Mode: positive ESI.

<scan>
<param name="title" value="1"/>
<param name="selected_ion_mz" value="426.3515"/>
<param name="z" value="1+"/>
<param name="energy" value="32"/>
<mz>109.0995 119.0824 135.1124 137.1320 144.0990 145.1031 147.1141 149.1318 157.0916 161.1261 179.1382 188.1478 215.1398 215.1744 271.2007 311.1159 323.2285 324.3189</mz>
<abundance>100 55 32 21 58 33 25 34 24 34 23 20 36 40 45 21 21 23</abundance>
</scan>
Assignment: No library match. Formula: undetermined. Fragments with one fitting formula: 149.1318 C11H17+, 137.1320 C10H17+, 109.0995 C8H13+. RT = 9.3 min

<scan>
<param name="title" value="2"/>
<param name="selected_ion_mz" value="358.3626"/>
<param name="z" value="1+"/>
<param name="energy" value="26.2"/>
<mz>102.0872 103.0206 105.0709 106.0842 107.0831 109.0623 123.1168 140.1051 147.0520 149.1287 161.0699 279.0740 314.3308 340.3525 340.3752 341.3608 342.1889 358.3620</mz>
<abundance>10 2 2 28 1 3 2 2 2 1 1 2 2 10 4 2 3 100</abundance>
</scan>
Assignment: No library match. Formula: undetermined. Precursor loses H2O to 340.3525. Fragments with one fitting formula: 123.1168 C9H15+. RT = 9.3 min

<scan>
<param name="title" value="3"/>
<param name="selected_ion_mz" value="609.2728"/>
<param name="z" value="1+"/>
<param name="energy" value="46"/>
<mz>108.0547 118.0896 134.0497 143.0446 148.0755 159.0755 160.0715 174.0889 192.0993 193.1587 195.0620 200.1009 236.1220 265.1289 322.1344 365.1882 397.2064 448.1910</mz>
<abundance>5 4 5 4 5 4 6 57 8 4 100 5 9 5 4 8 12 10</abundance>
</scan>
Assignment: The ion is C33H41N2O9+. RT = 9.3 min

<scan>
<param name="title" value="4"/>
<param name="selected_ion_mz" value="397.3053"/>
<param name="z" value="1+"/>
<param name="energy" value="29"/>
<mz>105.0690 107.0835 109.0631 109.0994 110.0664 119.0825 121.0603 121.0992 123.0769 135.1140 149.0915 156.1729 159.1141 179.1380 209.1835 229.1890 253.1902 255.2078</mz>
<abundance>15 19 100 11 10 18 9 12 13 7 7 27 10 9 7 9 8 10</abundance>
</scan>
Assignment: C27H41O2+; most likely C27H40O2 as [M+H]+. No structure assigned. A better scan would help confirm this. Estimated probability 0.72. RT = 9.4 min.
Peak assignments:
  m/z 105.0690 C8H9+
  m/z 109.0631 C7H9O+
  m/z 109.0994 C8H13+
  m/z 121.0992 C9H13+
  m/z 255.2078 C19H27+

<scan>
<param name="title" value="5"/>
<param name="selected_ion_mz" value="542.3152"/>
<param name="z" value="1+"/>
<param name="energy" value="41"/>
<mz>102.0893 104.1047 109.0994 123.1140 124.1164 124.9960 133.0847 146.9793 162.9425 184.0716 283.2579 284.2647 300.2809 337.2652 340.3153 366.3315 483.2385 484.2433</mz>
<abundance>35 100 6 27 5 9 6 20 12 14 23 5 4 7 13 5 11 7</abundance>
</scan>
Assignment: Tentative composition C26H50NNaO7P+. A better scan would help confirm this. RT = 9.4 min

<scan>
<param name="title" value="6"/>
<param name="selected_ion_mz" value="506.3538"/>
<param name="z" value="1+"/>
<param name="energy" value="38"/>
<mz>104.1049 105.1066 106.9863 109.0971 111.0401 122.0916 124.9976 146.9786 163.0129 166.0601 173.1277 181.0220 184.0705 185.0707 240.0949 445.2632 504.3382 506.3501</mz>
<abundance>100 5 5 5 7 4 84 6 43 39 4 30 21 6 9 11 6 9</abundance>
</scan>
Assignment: Tentative composition C26H53NO6P+. A better scan would help confirm this. Much of the strong signal is not assigned to this ion. RT = 9.4 min

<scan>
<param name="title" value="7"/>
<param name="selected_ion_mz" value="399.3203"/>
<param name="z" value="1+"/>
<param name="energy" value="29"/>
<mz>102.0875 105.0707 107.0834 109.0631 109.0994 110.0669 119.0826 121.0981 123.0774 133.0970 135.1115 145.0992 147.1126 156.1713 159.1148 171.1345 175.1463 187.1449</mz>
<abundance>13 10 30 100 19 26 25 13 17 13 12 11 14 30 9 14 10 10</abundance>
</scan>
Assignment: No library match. Formula: undetermined. Fragments with one fitting formula: 159.1148 C12H15+, 145.0992 C11H13+, 135.1115 C5H15N2O2+, 109.0994 C8H13+. RT = 9.4 min

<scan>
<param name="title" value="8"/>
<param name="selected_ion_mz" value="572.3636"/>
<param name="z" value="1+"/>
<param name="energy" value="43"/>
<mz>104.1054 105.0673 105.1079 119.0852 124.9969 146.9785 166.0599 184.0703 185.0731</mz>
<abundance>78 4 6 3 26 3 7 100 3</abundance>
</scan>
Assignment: The ion is C28H56NNaO7P+. Another ion of the same compound would help confirm this. RT = 9.4 min

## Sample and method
Organism: Homo sapiens
Acquired on: Agilent 6550 QTOF
Material: follicular fluid
Method: RPLC positive mode
Clinical group: unexplained infertility
Run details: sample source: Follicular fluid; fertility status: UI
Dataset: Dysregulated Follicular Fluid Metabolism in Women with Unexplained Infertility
